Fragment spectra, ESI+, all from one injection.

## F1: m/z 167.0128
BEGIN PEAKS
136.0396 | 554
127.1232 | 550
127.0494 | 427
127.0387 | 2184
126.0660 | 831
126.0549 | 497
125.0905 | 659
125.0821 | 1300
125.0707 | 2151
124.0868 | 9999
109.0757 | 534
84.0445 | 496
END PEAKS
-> Probably not a sample metabolite as such: iron adduct ion, FeC5H12ONa+. A better scan would help confirm this. (p = 0.90). RT 3.8 min.

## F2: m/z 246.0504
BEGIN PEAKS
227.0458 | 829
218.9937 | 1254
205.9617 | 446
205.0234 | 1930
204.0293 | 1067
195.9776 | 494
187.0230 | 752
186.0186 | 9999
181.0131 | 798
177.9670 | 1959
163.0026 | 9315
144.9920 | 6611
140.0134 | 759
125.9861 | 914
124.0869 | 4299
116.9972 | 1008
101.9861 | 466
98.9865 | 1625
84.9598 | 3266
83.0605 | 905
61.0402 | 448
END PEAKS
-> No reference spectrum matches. No formula scored well. Fragments with one fitting formula: 83.0605 C4H7N2+. RT 3.9 min.

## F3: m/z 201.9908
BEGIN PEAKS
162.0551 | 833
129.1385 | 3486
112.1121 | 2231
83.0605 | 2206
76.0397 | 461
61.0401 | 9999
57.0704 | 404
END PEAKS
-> Likely inorganic or metal-containing ion. A better scan would help confirm this. (p = 0.78). RT 3.8 min.

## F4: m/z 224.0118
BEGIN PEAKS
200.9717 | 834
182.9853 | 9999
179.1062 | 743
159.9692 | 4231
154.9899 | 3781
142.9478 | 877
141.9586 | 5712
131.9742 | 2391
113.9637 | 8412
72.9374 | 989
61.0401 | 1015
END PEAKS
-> Likely inorganic or metal-containing ion. (p = 0.80). RT 3.9 min.

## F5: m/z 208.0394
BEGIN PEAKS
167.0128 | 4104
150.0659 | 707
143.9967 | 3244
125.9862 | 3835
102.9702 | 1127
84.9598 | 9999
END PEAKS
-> Probably not a sample metabolite as such: calcium adduct ion, CaC7H10N3O2+. (p = 0.60). RT 3.8 min.

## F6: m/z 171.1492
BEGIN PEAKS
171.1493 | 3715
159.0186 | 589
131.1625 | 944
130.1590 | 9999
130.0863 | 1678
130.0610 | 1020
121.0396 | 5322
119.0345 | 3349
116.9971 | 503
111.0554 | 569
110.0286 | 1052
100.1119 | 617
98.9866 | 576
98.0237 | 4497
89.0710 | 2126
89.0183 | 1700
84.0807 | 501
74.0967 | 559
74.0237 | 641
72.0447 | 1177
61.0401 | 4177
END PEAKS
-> Ion formula probably C9H19N2O+. The call may need more than this one scan. Some main peaks are unassigned, so the spectrum may be mixed. RT 3.8 min.

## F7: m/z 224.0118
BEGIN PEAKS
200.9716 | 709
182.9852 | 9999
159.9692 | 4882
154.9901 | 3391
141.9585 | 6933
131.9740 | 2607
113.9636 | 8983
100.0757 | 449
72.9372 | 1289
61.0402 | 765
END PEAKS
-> Likely inorganic or metal-containing ion. (p = 0.80). RT 3.7 min.

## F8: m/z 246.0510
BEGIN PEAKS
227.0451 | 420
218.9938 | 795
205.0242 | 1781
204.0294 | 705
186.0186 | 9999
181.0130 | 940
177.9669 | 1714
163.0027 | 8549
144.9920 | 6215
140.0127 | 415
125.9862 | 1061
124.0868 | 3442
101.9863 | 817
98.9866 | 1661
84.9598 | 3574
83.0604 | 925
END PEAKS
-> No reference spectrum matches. No formula scored well. RT 3.7 min.

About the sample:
Organism or sample type: Rattus norvegicus
Instrument: Q Exactive
Preparation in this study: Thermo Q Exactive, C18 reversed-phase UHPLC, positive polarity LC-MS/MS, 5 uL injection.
Run details: method: C18 RP-UHPLC, Q Exactive, positive mode; material: urine
